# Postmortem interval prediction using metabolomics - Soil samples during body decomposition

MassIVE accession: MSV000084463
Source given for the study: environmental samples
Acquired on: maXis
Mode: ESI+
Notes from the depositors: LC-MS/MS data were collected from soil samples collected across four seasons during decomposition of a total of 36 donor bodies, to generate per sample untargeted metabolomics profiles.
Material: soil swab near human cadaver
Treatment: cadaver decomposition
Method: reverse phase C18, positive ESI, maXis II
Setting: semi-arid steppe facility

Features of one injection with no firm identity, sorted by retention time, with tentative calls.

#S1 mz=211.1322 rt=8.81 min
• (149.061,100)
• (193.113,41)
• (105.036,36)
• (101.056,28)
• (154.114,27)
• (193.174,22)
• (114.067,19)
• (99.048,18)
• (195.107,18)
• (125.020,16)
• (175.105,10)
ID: Best ion formula, uncertain: C12H19O3+. This scan alone may not settle the call.

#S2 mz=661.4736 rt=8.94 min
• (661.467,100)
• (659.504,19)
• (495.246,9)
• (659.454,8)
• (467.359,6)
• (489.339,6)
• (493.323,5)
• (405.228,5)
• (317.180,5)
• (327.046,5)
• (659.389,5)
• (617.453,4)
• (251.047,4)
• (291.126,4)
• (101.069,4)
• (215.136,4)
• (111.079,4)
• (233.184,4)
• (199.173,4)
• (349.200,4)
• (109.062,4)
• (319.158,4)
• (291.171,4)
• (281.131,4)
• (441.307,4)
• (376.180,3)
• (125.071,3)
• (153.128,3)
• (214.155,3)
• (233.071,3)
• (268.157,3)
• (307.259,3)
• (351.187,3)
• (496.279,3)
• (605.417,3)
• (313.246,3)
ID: Mass differences fit C4H8 to 605.417. By mass alone: 101.069 C4H9N2O+. Formula: undetermined. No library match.

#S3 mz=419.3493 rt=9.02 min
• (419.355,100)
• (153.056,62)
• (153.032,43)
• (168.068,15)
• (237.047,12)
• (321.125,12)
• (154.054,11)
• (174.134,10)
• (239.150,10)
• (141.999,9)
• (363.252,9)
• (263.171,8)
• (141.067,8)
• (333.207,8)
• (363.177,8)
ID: Best ion formula, uncertain: C27H47O3+. This scan alone may not settle the call.

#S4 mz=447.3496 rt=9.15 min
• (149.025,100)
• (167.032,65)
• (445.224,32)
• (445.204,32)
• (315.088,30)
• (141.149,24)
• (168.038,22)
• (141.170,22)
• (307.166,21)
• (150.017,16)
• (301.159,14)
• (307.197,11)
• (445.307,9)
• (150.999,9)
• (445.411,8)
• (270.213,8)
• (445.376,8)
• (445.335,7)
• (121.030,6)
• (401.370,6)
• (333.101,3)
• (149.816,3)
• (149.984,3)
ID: Best ion formula, uncertain: C28H47O4+. This scan alone may not settle the call.
